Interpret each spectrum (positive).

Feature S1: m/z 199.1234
79.054	0.057 "C6H7+ (loss of C7H8N2)"
105.069	1.000 "C8H9+ (loss of C5H6N2)"
106.073	0.104
199.124	0.602 "precursor"
Assignment: The ion is C13H15N2+. A better scan would help confirm this. Elutes at 83 s.
Candidates, with the chance of each: 0.40 1-[(3-methylphenyl)methyl]pyridin-1-ium-2-amine, Cc1cccc(C[n+]2ccccc2N)c1 as [M]+; 0.11 1-[(3-methylphenyl)methyl]pyridin-4-imine, Cc1cccc(Cn2ccc(=N)cc2)c1 as [M+H]+; 0.07 1-[(2-methylphenyl)methyl]pyridin-4-imine, Cc1ccccc1Cn1ccc(=N)cc1 as [M+H]+; 0.42 none of these

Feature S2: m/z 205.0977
91.054	0.110 "C7H7+ (loss of C4H6N2O2)"
103.054	0.062 "C8H7+ (loss of C3H6N2O2)"
105.070	0.041 "C8H9+ (loss of C3H4N2O2)"
114.042	0.075
118.064	0.032
120.055	0.032
120.081	1.000 "C8H10N+ (loss of C3H3NO2)"
121.083	0.051
131.050	0.147 "C9H7O+ (loss of C2H6N2O)"
132.081	0.183 "C9H10N+ (loss of C2H3NO2)"
133.084	0.051
148.078	0.098
149.079	0.033
160.076	0.072 "C10H10NO+ (loss of CH3NO)"
177.105	0.288
178.063	0.047
188.066	0.069
205.096	0.619 "precursor"
Assignment: [M+H]+ of C11H12N2O2; a weak lead is O=C1CNC(=O)C(Cc2ccccc2)N1 or something close to it. Elutes at 83 s.
Candidates for C11H12N2O2 [M+H]+, with the chance of each: 0.55 O=C1CNC(=O)C(Cc2ccccc2)N1; 0.45 none of these

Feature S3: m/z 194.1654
80.049	0.052 "C5H6N+ (loss of C6H14N2)"
86.102	0.037
107.060	0.043 "C6H7N2+ (loss of C5H13N)"
112.107	0.034
121.075	0.244 "C7H9N2+ (loss of C4H11N)"
122.083	0.400
123.090	0.048 "C7H11N2+ (loss of C4H9N)"
135.092	0.037
136.100	0.050
139.085	0.089
148.052	0.030
165.109	0.038
177.104	0.075
177.138	1.000 "C11H17N2+ (loss of NH3)"
178.102	0.032
178.139	0.066
194.165	0.653 "precursor"
Assignment: C11H20N3+; most likely C11H19N3 as [M+H]+. No structure assigned. Likely class: Diazines. Elutes at 84 s.

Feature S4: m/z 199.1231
86.096	0.103
95.045	0.068
103.057	0.070
105.047	0.045
105.070	1.000 "C8H9+ (loss of C5H6N2)"
106.074	0.156
112.086	0.065
115.076	0.049
116.975	0.076
123.055	0.058
147.109	0.050
152.071	0.049
156.078	0.095
164.047	0.043
168.051	0.058
170.124	0.049
175.121	0.047
199.124	0.621 "precursor"
Assignment: C13H15N2+; most likely C13H14N2 as [M+H]+. No structure assigned. Elutes at 86 s.

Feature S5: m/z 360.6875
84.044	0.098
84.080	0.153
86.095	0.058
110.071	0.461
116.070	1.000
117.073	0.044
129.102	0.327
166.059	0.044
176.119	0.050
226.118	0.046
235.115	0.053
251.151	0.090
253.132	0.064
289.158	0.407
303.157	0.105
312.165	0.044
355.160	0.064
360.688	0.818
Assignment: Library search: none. No confident formula. By mass alone: 116.070 C5H10NO2+, 86.095 C5H12N+, 84.080 C5H10N+. Often a marker: 84.080 (lysine or pipecolate immonium); isomers are possible. Elutes at 86 s.

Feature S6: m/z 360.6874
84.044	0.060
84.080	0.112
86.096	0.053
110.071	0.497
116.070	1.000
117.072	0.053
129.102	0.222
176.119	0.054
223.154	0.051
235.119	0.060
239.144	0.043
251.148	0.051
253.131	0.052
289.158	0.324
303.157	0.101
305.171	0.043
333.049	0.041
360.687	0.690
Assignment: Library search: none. No confident formula. By mass alone: 116.070 C5H10NO2+, 86.096 C5H12N+, 84.080 C5H10N+. Elutes at 87 s.

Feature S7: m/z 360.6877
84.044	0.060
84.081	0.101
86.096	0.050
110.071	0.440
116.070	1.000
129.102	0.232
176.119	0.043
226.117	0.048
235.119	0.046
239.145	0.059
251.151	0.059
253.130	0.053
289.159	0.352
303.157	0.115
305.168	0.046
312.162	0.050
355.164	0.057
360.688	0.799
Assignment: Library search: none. No confident formula. By mass alone: 116.070 C5H10NO2+, 86.096 C5H12N+, 84.081 C5H10N+, 84.044 C4H6NO+. Elutes at 88 s.

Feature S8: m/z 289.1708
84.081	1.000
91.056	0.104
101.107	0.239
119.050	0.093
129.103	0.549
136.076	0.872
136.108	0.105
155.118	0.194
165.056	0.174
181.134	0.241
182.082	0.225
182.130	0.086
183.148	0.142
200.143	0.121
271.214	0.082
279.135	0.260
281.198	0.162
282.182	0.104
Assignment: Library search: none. No confident formula. By mass alone: 101.107 C5H13N2+, 84.081 C5H10N+. Often a marker: 84.081 (lysine or pipecolate immonium); isomers are possible. Elutes at 88 s.

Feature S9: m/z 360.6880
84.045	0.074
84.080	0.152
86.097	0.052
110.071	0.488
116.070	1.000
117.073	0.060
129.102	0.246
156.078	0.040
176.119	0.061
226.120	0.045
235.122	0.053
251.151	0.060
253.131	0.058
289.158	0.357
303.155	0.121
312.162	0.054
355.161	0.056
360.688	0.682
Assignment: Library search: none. No confident formula. By mass alone: 116.070 C5H10NO2+, 86.097 C5H12N+, 84.080 C5H10N+, 84.045 C4H6NO+. Often a marker: 84.080 (lysine or pipecolate immonium); isomers are possible. Elutes at 89 s.

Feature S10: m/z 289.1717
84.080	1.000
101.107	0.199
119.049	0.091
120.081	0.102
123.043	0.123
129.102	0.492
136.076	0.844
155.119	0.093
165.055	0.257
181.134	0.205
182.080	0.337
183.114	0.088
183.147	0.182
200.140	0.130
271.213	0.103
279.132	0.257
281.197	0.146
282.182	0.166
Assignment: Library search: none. No confident formula. By mass alone: 101.107 C5H13N2+, 84.080 C5H10N+. Often a marker: 84.080 (lysine or pipecolate immonium); isomers are possible. Elutes at 89 s.

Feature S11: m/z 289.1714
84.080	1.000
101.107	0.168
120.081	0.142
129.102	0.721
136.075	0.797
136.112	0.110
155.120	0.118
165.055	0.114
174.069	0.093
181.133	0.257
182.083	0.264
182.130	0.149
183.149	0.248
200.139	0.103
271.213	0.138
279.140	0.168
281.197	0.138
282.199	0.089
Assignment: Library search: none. No confident formula. By mass alone: 120.081 C8H10N+, 101.107 C5H13N2+, 84.080 C5H10N+. Often a marker: 84.080 (lysine or pipecolate immonium); isomers are possible. Elutes at 90 s.

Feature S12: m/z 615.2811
84.080	0.062 "C5H10N+"
129.102	0.243 "C6H13N2O+"
150.058	0.059 "C5H12NO2S+"
181.097	0.046 "C9H13N2O2+"
205.097	0.042 "C11H13N2O2+"
209.092	0.034 "C10H13N2O3+"
222.124	0.087 "C11H16N3O2+"
240.134	0.110 "C11H18N3O3+"
247.112	0.611
248.112	0.060
249.106	0.027
286.140	0.052
351.168	0.041
360.687	0.070
369.176	0.100
376.156	0.051
597.274	0.032 "C26H41N6O8S+ (loss of H2O)"
615.281	1.000 "precursor"
Assignment: C26H43N6O9S+; most likely C26H42N6O9S as [M+H]+. No structure assigned. Elutes at 90 s.

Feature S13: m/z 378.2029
91.054	0.032
116.070	0.755 "C5H10NO2+"
117.074	0.060
119.047	0.053
120.078	0.031
136.075	1.000 "C8H10NO+"
137.078	0.103
235.144	0.703 "C13H19N2O2+ (loss of C6H9NO3)"
236.149	0.084
263.141	0.284
279.133	0.036
Assignment: [M+H]+ of C19H27N3O5; a weak lead is Tyr-Val-Pro, CC(C)C(NC(=O)C(N)Cc1ccc(O)cc1)C(=O)N1CCCC1C(=O)O or something close to it. Likely class: Carboxylic acids and derivatives. Elutes at 90 s.
Candidates for C19H27N3O5 [M+H]+, with the chance of each: 0.27 Val-Tyr-Pro, CC(C)C(N)C(=O)NC(Cc1ccc(O)cc1)C(=O)N1CCCC1C(=O)O; 0.20 Tyr-Val-Pro, CC(C)C(NC(=O)C(N)Cc1ccc(O)cc1)C(=O)N1CCCC1C(=O)O; 0.53 none of these

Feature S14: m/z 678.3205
147.075	0.072 "C5H11N2O3+"
189.076	0.085
190.061	0.183 "C9H8N3O2+"
193.071	0.082
207.088	0.062
217.071	0.094
235.083	0.628
236.086	0.074
244.129	0.316
294.119	0.077
304.105	0.422
322.115	0.299
389.189	0.057
407.204	0.059
417.190	0.059
435.200	0.269
436.201	0.072
678.320	1.000 "precursor"
Assignment: Ion formula probably C29H44N9O10+. Elutes at 91 s.

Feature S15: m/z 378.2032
116.071	0.913 "C5H10NO2+"
117.075	0.038
119.050	0.046 "C8H7O+"
136.076	0.797 "C8H10NO+"
137.080	0.040
215.140	0.049 "C10H19N2O3+ (loss of C9H9NO2)"
235.145	1.000 "C13H19N2O2+ (loss of C6H9NO3)"
236.147	0.174
263.139	0.375 "C14H19N2O3+ (loss of C5H9NO2)"
264.143	0.051
Assignment: [M+H]+ of C19H27N3O5; a weak lead is Tyr-Val-Pro, CC(C)C(NC(=O)C(N)Cc1ccc(O)cc1)C(=O)N1CCCC1C(=O)O or something close to it. Likely class: Carboxylic acids and derivatives. Elutes at 91 s.
Candidates for C19H27N3O5 [M+H]+, with the chance of each: 0.27 Val-Tyr-Pro, CC(C)C(N)C(=O)NC(Cc1ccc(O)cc1)C(=O)N1CCCC1C(=O)O; 0.20 Tyr-Val-Pro, CC(C)C(NC(=O)C(N)Cc1ccc(O)cc1)C(=O)N1CCCC1C(=O)O; 0.53 none of these

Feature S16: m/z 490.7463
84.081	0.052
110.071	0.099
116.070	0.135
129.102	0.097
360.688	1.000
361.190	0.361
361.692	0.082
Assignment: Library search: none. No confident formula. By mass alone: 116.070 C5H10NO2+, 84.081 C5H10N+. Elutes at 92 s.

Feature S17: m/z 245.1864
84.046	0.037
84.081	0.108 "C5H10N+ (loss of C7H15NO3)"
86.097	1.000 "C5H12N+ (loss of C7H13NO3)"
110.071	0.065
120.077	0.042
129.100	0.064
130.052	0.031
130.086	0.103 "C6H12NO2+ (loss of C6H13NO)"
132.103	0.053 "C6H14NO2+ (loss of C6H11NO)"
147.111	0.062
195.097	0.032
212.092	0.034
217.129	0.066
245.186	0.132 "precursor"
Assignment: [M+H]+ of C12H24N2O3; a weak lead is Leucylleucine, CC(C)CC(N)C(=O)NC(CC(C)C)C(=O)O or something close to it. Elutes at 92 s.
Candidates for C12H24N2O3 [M+H]+, with the chance of each: 0.11 Leucylleucine, CC(C)CC(N)C(=O)NC(CC(C)C)C(=O)O; 0.06 Isoleucylisoleucine, CCC(C)C(N)C(=O)NC(C(=O)O)C(C)CC; 0.06 H-Leu-Ile-OH, CCC(C)C(NC(=O)C(N)CC(C)C)C(=O)O; 0.03 H-Ile-Leu-OH, CCC(C)C(N)C(=O)NC(CC(C)C)C(=O)O; 0.74 none of these

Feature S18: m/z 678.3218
147.077	0.118 "C5H11N2O3+"
189.078	0.075 "C9H9N4O+"
190.062	0.163 "C9H8N3O2+"
193.071	0.098
207.087	0.087
217.074	0.088 "C15H9N2+"
235.082	0.775
236.084	0.092
244.128	0.280
294.120	0.082
304.103	0.320
305.107	0.055
322.114	0.354
407.200	0.057
417.189	0.069
435.199	0.256
436.201	0.079
678.320	1.000 "precursor"
Assignment: Ion formula probably C29H44N9O10+. Elutes at 92 s.

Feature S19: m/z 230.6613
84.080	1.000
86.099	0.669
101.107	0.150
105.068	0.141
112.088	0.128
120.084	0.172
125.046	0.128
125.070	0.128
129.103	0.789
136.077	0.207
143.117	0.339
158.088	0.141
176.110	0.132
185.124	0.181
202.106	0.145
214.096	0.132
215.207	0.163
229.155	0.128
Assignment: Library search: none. No confident formula. Elutes at 92 s.

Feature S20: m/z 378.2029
91.053	0.044 "C7H7+"
116.070	0.769 "C5H10NO2+"
119.049	0.086 "C8H7O+"
136.075	1.000 "C8H10NO+"
137.078	0.055
215.141	0.034
235.144	0.790 "C13H19N2O2+ (loss of C6H9NO3)"
236.147	0.092
263.139	0.269 "C14H19N2O3+ (loss of C5H9NO2)"
Assignment: [M+H]+ of C19H27N3O5; a weak lead is Tyr-Val-Pro, CC(C)C(NC(=O)C(N)Cc1ccc(O)cc1)C(=O)N1CCCC1C(=O)O or something close to it. Elutes at 92 s.
Candidates for C19H27N3O5 [M+H]+, with the chance of each: 0.27 Val-Tyr-Pro, CC(C)C(N)C(=O)NC(Cc1ccc(O)cc1)C(=O)N1CCCC1C(=O)O; 0.20 Tyr-Val-Pro, CC(C)C(NC(=O)C(N)Cc1ccc(O)cc1)C(=O)N1CCCC1C(=O)O; 0.53 none of these

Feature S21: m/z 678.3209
147.077	0.151 "C5H11N2O3+"
165.079	0.106
179.092	0.068
189.077	0.065
190.061	0.257 "C9H8N3O2+"
193.070	0.112
207.088	0.126
217.073	0.101
235.082	0.696
236.086	0.081
244.129	0.508
294.118	0.155
304.103	0.334
322.115	0.368
323.116	0.097
435.197	0.244
436.206	0.064
678.321	1.000 "precursor"
Assignment: Ion formula probably C29H44N9O10+. Elutes at 93 s.

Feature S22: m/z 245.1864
84.081	0.222 "C5H10N+ (loss of C7H15NO3)"
86.062	0.043 "C4H8NO+ (loss of C8H17NO2)"
86.096	1.000 "C5H12N+ (loss of C7H13NO3)"
87.097	0.045
120.082	0.099 "C8H10N+ (loss of C4H15NO3)"
129.102	0.115 "C6H13N2O+ (loss of C6H12O2)"
130.044	0.050
130.087	0.150 "C6H12NO2+ (loss of C6H13NO)"
132.100	0.086 "C6H14NO2+ (loss of C6H11NO)"
146.095	0.039
147.115	0.148 "C11H15+ (loss of CH10N2O3)"
148.063	0.040
156.079	0.055
182.153	0.059 "C11H20NO+ (loss of CH5NO2)"
208.087	0.039
217.130	0.081
220.105	0.037
245.186	0.399 "precursor"
Assignment: [M+H]+ of C12H24N2O3; a weak lead is Leucylleucine, CC(C)CC(N)C(=O)NC(CC(C)C)C(=O)O or something close to it. Elutes at 93 s.
Candidates for C12H24N2O3 [M+H]+, with the chance of each: 0.11 Leucylleucine, CC(C)CC(N)C(=O)NC(CC(C)C)C(=O)O; 0.06 Isoleucylisoleucine, CCC(C)C(N)C(=O)NC(C(=O)O)C(C)CC; 0.06 H-Leu-Ile-OH, CCC(C)C(NC(=O)C(N)CC(C)C)C(=O)O; 0.03 H-Ile-Leu-OH, CCC(C)C(N)C(=O)NC(CC(C)C)C(=O)O; 0.74 none of these

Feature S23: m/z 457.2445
84.080	0.039
107.048	0.075
110.070	0.105 "C5H8N3+"
116.070	0.101 "C5H10NO2+"
129.101	0.069 "C6H13N2O+"
136.075	0.221 "C8H10NO+"
154.074	0.075
155.081	0.062 "C7H11N2O2+"
169.131	0.041
197.129	0.625 "C10H17N2O2+"
198.132	0.081
233.135	0.038
261.124	1.000 "C14H17N2O3+ (loss of C10H16N2O2)"
262.127	0.146
360.688	0.577
361.188	0.265
361.691	0.077
Assignment: [M+H]+ of C24H32N4O5; a weak lead is Mabetailiamide, CC(C)C1NC(=O)C2CCCN2C(=O)C(Cc2ccc(O)cc2)NC(=O)C2CCCN2C1=O or something close to it. Elutes at 93 s.
Candidates for C24H32N4O5 [M+H]+, with the chance of each: 0.55 Mabetailiamide, CC(C)C1NC(=O)C2CCCN2C(=O)C(Cc2ccc(O)cc2)NC(=O)C2CCCN2C1=O; 0.45 none of these

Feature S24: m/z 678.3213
147.076	0.100 "C5H11N2O3+"
165.078	0.119
189.076	0.076
190.061	0.237 "C9H8N3O2+"
193.072	0.166
207.088	0.095
235.083	0.686
236.085	0.125
244.129	0.479
245.134	0.090
294.119	0.115
304.104	0.279
322.115	0.412
323.117	0.078
407.206	0.065
435.201	0.328
436.202	0.081
678.320	1.000 "precursor"
Assignment: Ion formula probably C29H44N9O10+. Elutes at 94 s.

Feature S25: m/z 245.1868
84.044	0.192 "C4H6NO+ (loss of C8H19NO2)"
84.078	0.544
86.097	1.000 "C5H12N+ (loss of C7H13NO3)"
99.081	0.078 "C6H11O+ (loss of C6H14N2O2)"
111.073	0.080
120.079	0.194 "C8H10N+ (loss of C4H15NO3)"
129.102	0.199 "C6H13N2O+ (loss of C6H12O2)"
130.083	0.097
132.102	0.092 "C6H14NO2+ (loss of C6H11NO)"
147.112	0.135 "C6H15N2O2+ (loss of C6H10O)"
148.115	0.147
154.073	0.168
164.116	0.092
175.118	0.095
199.179	0.144 "C11H23N2O+ (loss of CH2O2)"
201.135	0.109
215.117	0.087
245.185	0.721 "precursor"
Assignment: C12H25N2O3+; most likely C12H24N2O3 as [M+H]+. No structure assigned. Elutes at 94 s.

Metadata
Source given for the study: Escherichia coli
Acquired on: maXis 4G
Medium: tryptic soy broth
Material: culture supernatant
Extract: solid-phase extraction, methanol eluate
Data set: AMG Bloom Attack
Tags: bacteria, cultures, bloom
Accession: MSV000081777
